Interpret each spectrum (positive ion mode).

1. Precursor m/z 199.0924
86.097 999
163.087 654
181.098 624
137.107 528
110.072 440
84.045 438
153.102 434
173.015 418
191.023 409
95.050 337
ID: Fragments with one fitting formula: 95.050 C6H7O+, 86.097 C5H12N+, 84.045 C4H6NO+. Formula: undetermined. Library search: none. tR 33 s.

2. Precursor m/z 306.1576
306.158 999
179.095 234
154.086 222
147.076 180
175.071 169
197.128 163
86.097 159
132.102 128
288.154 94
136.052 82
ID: Fragments with one fitting formula: 147.076 C5H11N2O3+, 132.102 C6H14NO2+, 86.097 C5H12N+. Tentative formulas, best first: C12H25N3O4P+ (score 0.20, explains 88%). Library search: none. tR 34 s.

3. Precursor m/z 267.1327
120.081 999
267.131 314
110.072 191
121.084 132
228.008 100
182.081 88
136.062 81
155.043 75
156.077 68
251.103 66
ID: Fragments with one fitting formula: 136.062 C5H6N5+, 120.081 C8H10N+. Tentative formulas, best first: C13H19N2O4+ (score 0.18, explains 49%). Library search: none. tR 34 s.

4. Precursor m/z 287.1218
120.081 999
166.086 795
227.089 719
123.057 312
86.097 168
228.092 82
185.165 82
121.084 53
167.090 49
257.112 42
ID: Fragments with one fitting formula: 120.081 C8H10N+, 86.097 C5H12N+. Formula: undetermined. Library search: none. tR 35 s.

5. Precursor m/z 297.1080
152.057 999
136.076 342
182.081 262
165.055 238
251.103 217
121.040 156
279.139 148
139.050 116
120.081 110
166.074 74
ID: Ion formula probably C13H17N2O6+. A better scan would help confirm this. Confidence 0.78. tR 36 s.
Assigned peaks: 251.103 C12H15N2O4+ (CH2O2 lost); 182.081 C9H12NO3+; 165.055 C9H9O3+; 139.050 C6H7N2O2+; 136.076 C8H10NO+; 121.040 C6H5N2O+; 120.081 C8H10N+

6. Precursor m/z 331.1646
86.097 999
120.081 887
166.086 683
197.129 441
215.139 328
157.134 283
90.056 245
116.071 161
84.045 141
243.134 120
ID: Ion formula probably C18H23N2O4+. Likely class: Carboxylic acids and derivatives. Confidence 0.68. tR 36 s.
Assigned peaks: 243.134 C11H19N2O4+ (C7H4 lost); 215.139 C10H19N2O3+; 197.129 C10H17N2O2+; 166.086 C9H12NO2+; 157.134 C8H17N2O+; 120.081 C8H10N+; 116.071 C5H10NO2+; 90.056 C3H8NO2+; 86.097 C5H12N+; 84.045 C4H6NO+

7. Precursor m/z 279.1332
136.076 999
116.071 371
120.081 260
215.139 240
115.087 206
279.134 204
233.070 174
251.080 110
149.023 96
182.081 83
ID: Tentatively tyrosyl-proline, NC(Cc1ccc(O)cc1)C(=O)N1CCCC1C(=O)O or a related isomer (C14H18N2O4, [M+H]+). Likely class: Carboxylic acids and derivatives. Confidence 0.60. tR 38 s.
Candidates for C14H18N2O4 [M+H]+, with the chance of each: tyrosyl-proline, NC(Cc1ccc(O)cc1)C(=O)N1CCCC1C(=O)O, p=0.27; NC(Cc1ccc(O)cc1)C(=O)OC(=O)C1CCCN1, p=0.06; prolyltyrosine, O=C(O)C(Cc1ccc(O)cc1)NC(=O)C1CCCN1, p=0.03; not listed, p=0.64
Assigned peaks: 279.134 C14H19N2O4+ precursor; 233.070 C12H11NO4+•; 182.081 C9H12NO3+ (C5H7NO lost); 149.023 C8H5O3+; 136.076 C8H10NO+; 120.081 C8H10N+; 116.071 C5H10NO2+; 115.087 C5H11N2O+

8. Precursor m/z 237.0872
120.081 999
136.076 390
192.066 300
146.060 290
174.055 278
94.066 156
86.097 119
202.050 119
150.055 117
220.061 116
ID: [M+H]+ of C11H12N2O4, probably Formylkynurenine, NC(CC(=O)c1ccccc1NC=O)C(=O)O. Confidence 0.77. tR 38 s.
Candidates for C11H12N2O4 [M+H]+, with the chance of each: Formylkynurenine, NC(CC(=O)c1ccccc1NC=O)C(=O)O, p=0.77; 4-(2-aminophenyl)-2-formamido-4-oxobutanoic acid, Nc1ccccc1C(=O)CC(NC=O)C(=O)O, p=0.05; not listed, p=0.18
Assigned peaks: 220.061 C11H10NO4+ (NH3 lost); 202.050 C11H8NO3+ (H2O + NH3 lost); 192.066 C10H10NO3+ (CH3NO lost); 174.055 C10H8NO2+ (CH5NO2 lost); 150.055 C8H8NO2+ (piece *C(=O)c1ccccc1NC=O); 146.060 C9H8NO+ (C2H5NO3 lost); 136.076 C8H10NO+; 120.081 C8H10N+; 94.066 C6H8N+

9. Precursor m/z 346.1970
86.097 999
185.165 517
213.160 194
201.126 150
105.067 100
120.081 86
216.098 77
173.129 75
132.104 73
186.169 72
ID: Likely formula C15H27N3O6 ([M+H]+, ion C15H28N3O6+). Likely class: Polypeptides. Confidence 0.92. tR 38 s.
Candidates for C15H27N3O6 [M+H]+, with the chance of each: Val-Leu-Asp, CC(C)CC(NC(=O)C(N)C(C)C)C(=O)NC(CC(=O)O)C(=O)O, p=0.11; Val-Ile-Asp, CCC(C)C(NC(=O)C(N)C(C)C)C(=O)NC(CC(=O)O)C(=O)O, p=0.05; Leu-Val-Asp, CC(C)CC(N)C(=O)NC(C(=O)NC(CC(=O)O)C(=O)O)C(C)C, p=0.03; not listed, p=0.81
Assigned peaks: 216.098 C8H14N3O4+; 213.160 C11H21N2O2+; 185.165 C10H21N2O+; 173.129 C8H17N2O2+; 120.081 C8H10N+; 86.097 C5H12N+

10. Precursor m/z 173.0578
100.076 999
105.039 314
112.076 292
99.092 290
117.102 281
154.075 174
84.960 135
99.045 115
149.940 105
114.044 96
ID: Fragments with one fitting formula: 99.045 C5H7O2+. Formula: undetermined. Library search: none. tR 40 s.

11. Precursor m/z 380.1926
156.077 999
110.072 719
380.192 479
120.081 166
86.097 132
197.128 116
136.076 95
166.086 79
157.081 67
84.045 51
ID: Ion formula probably C17H26N5O5+. Confidence 0.61. tR 40 s.
Candidates for C17H25N5O5 [M+H]+, with the chance of each: CCC(C)C(NC(=O)C1CCC(=O)N1)C(=O)NC(Cc1cnc[nH]1)C(=O)O (in silico), p=0.12; not listed, p=0.88
Assigned peaks: 380.192 C17H26N5O5+ precursor; 197.128 C10H17N2O2+; 166.086 C9H12NO2+; 156.077 C6H10N3O2+; 136.076 C8H10NO+; 120.081 C8H10N+; 110.072 C5H8N3+; 86.097 C5H12N+; 84.045 C4H6NO+

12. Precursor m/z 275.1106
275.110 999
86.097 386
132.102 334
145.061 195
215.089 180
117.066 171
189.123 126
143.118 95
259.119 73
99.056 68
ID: Mass differences fit C2H4O2 to 215.089. Fragments with one fitting formula: 145.061 C5H9N2O3+, 132.102 C6H14NO2+, 117.066 C4H9N2O2+, 99.056 C4H7N2O+, 86.097 C5H12N+. Formula: undetermined. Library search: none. tR 43 s.

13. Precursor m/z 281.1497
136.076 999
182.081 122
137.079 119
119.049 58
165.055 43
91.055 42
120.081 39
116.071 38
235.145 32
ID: Likely formula C14H20N2O4 ([M+H]+, ion C14H21N2O4+). Confidence 0.95. tR 43 s.
Candidates for C14H20N2O4 [M+H]+, with the chance of each: Val-Tyr, CC(C)C(N)C(=O)NC(Cc1ccc(O)cc1)C(=O)O, p=0.13; 2-(5-aminopentanoylamino)-3-(4-hydroxyphenyl)propanoic acid, NCCCCC(=O)NC(Cc1ccc(O)cc1)C(=O)O, p=0.09; Tyrosyl-Valine, CC(C)C(NC(=O)C(N)Cc1ccc(O)cc1)C(=O)O, p=0.06; not listed, p=0.72
Assigned peaks: 182.081 C9H12NO3+ (C5H9NO lost); 165.055 C9H9O3+; 136.076 C8H10NO+; 119.049 C8H7O+; 91.055 C7H7+

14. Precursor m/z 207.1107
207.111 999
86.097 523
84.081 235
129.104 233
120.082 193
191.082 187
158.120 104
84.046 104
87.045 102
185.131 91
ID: Fragments with one fitting formula: 87.045 C4H7O2+, 86.097 C5H12N+, 84.081 C5H10N+. Formula: undetermined. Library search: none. tR 44 s.

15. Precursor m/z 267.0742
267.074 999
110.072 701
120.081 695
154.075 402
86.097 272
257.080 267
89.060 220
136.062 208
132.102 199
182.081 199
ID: The ion is C10H16KN2O4+. Likely class: Carboxylic acids and derivatives. This ion alone may not settle the call. Confidence 0.96. tR 44 s.
Assigned peaks: 267.074 C10H16KN2O4+ precursor; 182.081 C9H12NO3+ (CH4KNO lost); 132.102 C6H14NO2+; 120.081 C8H10N+; 89.060 C4H9O2+; 86.097 C5H12N+

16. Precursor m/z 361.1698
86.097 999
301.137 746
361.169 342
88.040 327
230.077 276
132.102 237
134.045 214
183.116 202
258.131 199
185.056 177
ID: Fragments with one fitting formula: 132.102 C6H14NO2+, 88.040 C3H6NO2+, 86.097 C5H12N+. Formula: undetermined. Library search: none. tR 44 s.

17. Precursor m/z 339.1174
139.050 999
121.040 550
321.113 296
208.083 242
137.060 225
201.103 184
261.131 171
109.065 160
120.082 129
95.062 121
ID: Fragments with one fitting formula: 139.050 C6H7N2O2+, 109.065 C7H9O+. Formula: undetermined. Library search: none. tR 46 s.

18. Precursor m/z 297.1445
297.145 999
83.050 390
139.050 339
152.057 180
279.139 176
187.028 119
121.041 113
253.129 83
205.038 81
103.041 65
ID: Ion formula probably C14H21N2O5+. This ion alone may not settle the call. tR 48 s.

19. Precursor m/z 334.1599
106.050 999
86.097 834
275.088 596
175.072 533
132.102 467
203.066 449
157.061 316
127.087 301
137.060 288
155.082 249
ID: Likely magnesium adduct ion: MgC15H27O5Na+. Confidence 0.54. tR 49 s.

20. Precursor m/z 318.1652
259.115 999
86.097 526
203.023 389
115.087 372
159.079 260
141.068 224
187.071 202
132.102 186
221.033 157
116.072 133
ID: Likely formula C13H23N3O6 ([M+H]+, ion C13H24N3O6+). tR 49 s.

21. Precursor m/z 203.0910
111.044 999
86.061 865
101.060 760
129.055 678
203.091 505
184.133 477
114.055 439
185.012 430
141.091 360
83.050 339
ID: Fragments with one fitting formula: 129.055 C6H9O3+, 111.044 C6H7O2+, 101.060 C5H9O2+, 86.061 C4H8NO+, 83.050 C5H7O+. Formula: undetermined. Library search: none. tR 50 s.

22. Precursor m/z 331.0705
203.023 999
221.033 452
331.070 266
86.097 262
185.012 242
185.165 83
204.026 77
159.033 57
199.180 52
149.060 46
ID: Mass differences fit C6H10O4 to 185.012. Fragments with one fitting formula: 86.097 C5H12N+. Tentative formulas, best first: C11H15N4O6S+ (score 0.41, explains 79%). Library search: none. tR 57 s.

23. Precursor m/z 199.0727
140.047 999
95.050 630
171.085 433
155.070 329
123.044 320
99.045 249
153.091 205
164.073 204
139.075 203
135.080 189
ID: The ion is C11H12NaO2+. This ion alone may not settle the call. Much of the strong signal is not assigned to this ion. tR 58 s.

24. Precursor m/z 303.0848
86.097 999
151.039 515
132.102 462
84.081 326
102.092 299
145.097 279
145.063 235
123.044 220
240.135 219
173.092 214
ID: Fragments with one fitting formula: 173.092 C7H13N2O3+, 145.097 C6H13N2O2+, 132.102 C6H14NO2+, 123.044 C7H7O2+, 102.092 C5H12NO+, 86.097 C5H12N+, 84.081 C5H10N+. Formula: undetermined. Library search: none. tR 59 s.

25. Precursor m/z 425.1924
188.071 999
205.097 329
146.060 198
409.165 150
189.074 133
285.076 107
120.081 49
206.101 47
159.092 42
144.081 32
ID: Formula: undetermined. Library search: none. tR 60 s.

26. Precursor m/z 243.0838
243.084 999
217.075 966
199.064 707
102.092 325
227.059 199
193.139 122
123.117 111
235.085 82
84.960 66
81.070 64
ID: Fragments with one fitting formula: 81.070 C6H9+. Formula: undetermined. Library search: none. tR 62 s.

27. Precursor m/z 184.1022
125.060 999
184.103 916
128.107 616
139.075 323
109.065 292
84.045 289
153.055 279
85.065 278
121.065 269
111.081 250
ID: Ion formula probably C6H11N6O+. What was isolated is the M+1 isotope of that ion. tR 63 s.

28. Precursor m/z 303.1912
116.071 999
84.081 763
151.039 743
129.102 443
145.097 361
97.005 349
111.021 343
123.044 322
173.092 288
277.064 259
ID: Fragments with one fitting formula: 173.092 C7H13N2O3+, 145.097 C6H13N2O2+, 129.102 C6H13N2O+, 116.071 C5H10NO2+, 84.081 C5H10N+. Formula: undetermined. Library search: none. tR 69 s.

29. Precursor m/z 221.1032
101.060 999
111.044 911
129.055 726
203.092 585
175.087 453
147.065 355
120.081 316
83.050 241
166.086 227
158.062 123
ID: Mass differences fit H2O to 203.092. Fragments with one fitting formula: 129.055 C6H9O3+, 120.081 C8H10N+, 101.060 C5H9O2+, 83.050 C5H7O+. Formula: undetermined. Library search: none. tR 70 s.

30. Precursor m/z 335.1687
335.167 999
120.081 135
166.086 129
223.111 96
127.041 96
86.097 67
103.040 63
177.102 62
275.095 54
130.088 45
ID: Fragments with one fitting formula: 120.081 C8H10N+, 86.097 C5H12N+. Formula: undetermined. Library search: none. tR 72 s.

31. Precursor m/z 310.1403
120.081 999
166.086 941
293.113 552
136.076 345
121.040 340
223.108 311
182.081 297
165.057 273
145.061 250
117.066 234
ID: Tentatively Ser-Gly-Phe, NC(CO)C(=O)NCC(=O)NC(Cc1ccccc1)C(=O)O or a related isomer (C14H19N3O5, [M+H]+). Confidence 0.59. tR 72 s.
Candidates for C14H19N3O5 [M+H]+, with the chance of each: Ser-Gly-Phe, NC(CO)C(=O)NCC(=O)NC(Cc1ccccc1)C(=O)O, p=0.59; not listed, p=0.41
Assigned peaks: 293.113 C14H17N2O5+ (NH3 lost); 223.108 C11H15N2O3+ (C3H5NO2 lost); 182.081 C9H12NO3+; 166.086 C9H12NO2+; 165.057 C12H7N+•; 145.061 C5H9N2O3+; 136.076 C8H10NO+; 121.040 C6H5N2O+; 120.081 C8H10N+; 117.066 C4H9N2O2+

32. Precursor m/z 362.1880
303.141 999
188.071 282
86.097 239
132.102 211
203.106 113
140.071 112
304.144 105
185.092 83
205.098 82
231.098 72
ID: Fragments with one fitting formula: 140.071 C7H10NO2+, 132.102 C6H14NO2+, 86.097 C5H12N+. Formula: undetermined. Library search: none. tR 72 s.

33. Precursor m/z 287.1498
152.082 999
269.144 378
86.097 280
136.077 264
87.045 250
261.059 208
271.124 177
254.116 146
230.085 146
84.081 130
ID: Fragments with one fitting formula: 152.082 C7H10N3O+, 87.045 C4H7O2+, 86.097 C5H12N+, 84.081 C5H10N+. Formula: undetermined. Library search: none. tR 74 s.

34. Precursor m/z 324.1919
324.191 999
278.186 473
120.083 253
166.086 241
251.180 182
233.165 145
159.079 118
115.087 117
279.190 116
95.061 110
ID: Mass differences fit CH2O2 to 278.186. Fragments with one fitting formula: 115.087 C5H11N2O+, 95.061 C5H7N2+. Formula: undetermined. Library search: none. tR 74 s.

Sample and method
Organism: Homo sapiens
Mass spectrometer: Q Exactive
Preparation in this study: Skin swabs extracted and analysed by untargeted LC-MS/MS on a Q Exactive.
Sample metadata: material: skin swab
Title: MS Person Group 2
